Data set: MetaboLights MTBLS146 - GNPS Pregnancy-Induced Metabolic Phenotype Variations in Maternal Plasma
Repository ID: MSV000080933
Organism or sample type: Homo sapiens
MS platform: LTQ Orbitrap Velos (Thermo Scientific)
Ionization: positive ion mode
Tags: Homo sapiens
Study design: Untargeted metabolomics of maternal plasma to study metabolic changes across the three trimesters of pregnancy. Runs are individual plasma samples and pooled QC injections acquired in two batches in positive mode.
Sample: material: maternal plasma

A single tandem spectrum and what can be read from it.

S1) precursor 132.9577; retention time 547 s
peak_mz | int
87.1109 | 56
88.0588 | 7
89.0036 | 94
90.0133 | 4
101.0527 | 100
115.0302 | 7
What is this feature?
Likely inorganic or metal-containing ion. A better scan would help confirm this.
